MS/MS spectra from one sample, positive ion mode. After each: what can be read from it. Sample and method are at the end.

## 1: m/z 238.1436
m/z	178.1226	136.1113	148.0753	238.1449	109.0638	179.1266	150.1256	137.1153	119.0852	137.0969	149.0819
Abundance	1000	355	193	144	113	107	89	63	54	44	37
Ion C13H20NO3+, likely [M+H]+ of C13H19NO3; structure open. (p = 0.89). Retention 5.5 min.
Assigned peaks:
- 238.1449 = C13H20NO3+ precursor
- 178.1226 = C11H16NO+ (loss of C2H4O2)
- 148.0753 = C9H10NO+ (loss of C4H10O2)
- 137.0969 = C9H13O+
- 136.1113 = C9H14N+
- 119.0852 = C9H11+
- 109.0638 = C7H9O+

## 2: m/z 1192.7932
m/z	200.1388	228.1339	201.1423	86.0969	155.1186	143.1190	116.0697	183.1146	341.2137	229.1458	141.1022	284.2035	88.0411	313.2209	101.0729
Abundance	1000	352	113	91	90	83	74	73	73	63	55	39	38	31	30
Low-mass fragments fit 141.1022 C7H13N2O+, 116.0697 C5H10NO2+, 86.0969 C5H12N+. No confident formula. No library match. Retention 5.4 min.

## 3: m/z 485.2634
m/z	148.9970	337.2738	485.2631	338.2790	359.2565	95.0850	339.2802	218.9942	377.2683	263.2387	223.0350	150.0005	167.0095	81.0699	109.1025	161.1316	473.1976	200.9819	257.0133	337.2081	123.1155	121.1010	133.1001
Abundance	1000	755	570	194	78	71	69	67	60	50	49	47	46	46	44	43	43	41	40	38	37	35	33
Tentatively CCCCCC=CCC=CCCCCCCCC(=O)OCC(O)COP(=O)(O)OCC or a related isomer (C23H43O7P, [M+Na]+). Class: Glycerophospholipids. (p = 0.52). Retention 7.4 min.
Assigned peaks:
- 485.2631 = C23H43NaO7P+ precursor
- 377.2683 = C23H37O4+
- 359.2565 = C21H36NaO3+
- 337.2738 = C21H37O3+
- 161.1316 = C12H17+
- 148.9970 = C2H7NaO4P+
- 95.0850 = C7H11+
- 81.0699 = C6H9+
Possible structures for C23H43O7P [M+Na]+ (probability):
- CCCCCC=CCC=CCCCCCCCC(=O)OCC(O)COP(=O)(O)OCC: 35%
- CCCCCC=CCC=CCCCCCCCC(=O)OCC(O)COP(=O)(OC)OC (in silico): 7%
- something else: 58%

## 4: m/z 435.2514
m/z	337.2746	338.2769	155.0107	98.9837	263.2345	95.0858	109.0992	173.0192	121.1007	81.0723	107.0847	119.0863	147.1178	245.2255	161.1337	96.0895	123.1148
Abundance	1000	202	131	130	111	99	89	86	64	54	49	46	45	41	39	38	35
A weak lead: LPA 18:2, C21H39O7P, [M+H]+. (p = 0.57). Retention 7.1 min.
Assigned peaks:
- 337.2746 = C21H37O3+ (loss of H3PO4)
- 245.2255 = C18H29+
- 155.0107 = C3H8O5P+
- 121.1007 = C9H13+
- 119.0863 = C9H11+
- 107.0847 = C8H11+
- 98.9837 = H4O4P+
- 95.0858 = C7H11+

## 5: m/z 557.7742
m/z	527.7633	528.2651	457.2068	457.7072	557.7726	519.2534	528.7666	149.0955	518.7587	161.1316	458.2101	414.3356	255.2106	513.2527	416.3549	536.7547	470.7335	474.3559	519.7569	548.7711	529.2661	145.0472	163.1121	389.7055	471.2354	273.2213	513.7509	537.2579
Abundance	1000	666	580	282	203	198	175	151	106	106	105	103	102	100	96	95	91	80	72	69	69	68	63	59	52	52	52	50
Neutral losses: CH2O to 527.7633. Low-mass fragments fit 163.1121 C11H15O+, 161.1316 C12H17+. No confident formula. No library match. Retention 4.6 min.

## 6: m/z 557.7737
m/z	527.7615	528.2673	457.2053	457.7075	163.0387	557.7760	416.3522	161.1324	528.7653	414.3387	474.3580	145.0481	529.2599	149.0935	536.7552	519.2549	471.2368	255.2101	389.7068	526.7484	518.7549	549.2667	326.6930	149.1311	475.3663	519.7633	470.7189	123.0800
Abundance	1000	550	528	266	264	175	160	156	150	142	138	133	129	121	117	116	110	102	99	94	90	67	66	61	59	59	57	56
Neutral losses: CH2O to 527.7615. Low-mass fragments fit 161.1324 C12H17+. No confident formula. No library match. Retention 4.6 min.

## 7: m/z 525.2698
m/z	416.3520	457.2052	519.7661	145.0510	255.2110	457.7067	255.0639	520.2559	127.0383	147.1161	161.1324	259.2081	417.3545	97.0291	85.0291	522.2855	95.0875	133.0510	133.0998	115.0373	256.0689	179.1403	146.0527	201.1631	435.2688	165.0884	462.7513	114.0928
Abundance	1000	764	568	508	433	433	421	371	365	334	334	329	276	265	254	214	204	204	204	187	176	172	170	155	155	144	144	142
Neutral losses: C5H8 to 457.2052, C12H20O10 to 201.1631. Low-mass fragments fit 161.1324 C12H17+, 147.1161 C11H15+, 97.0291 C5H5O2+, 85.0291 C4H5O2+. No confident formula. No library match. Retention 4.8 min.

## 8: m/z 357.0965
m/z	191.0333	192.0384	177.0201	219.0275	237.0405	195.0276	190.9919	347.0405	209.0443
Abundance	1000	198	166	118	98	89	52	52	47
Ion C19H17O7+, likely [M+H]+ of C19H16O7; structure open. (p = 0.89). Retention 5.1 min.
Assigned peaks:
- 219.0275 = C11H7O5+
- 209.0443 = C10H9O5+
- 195.0276 = C9H7O5+
- 191.0333 = C10H7O4+

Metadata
Source given for the study: food metagenome
Acquired on: maXis
This injection: setting: solid material, frozen; method: C18 reverse phase UHPLC, ESI positive, Bruker maXis impact HD; extract: ethanol-water (19:1); material: Tomatoes_green_raw; food category: food_source_plant
Title: GFOP - Food - Beverage - Data set 1
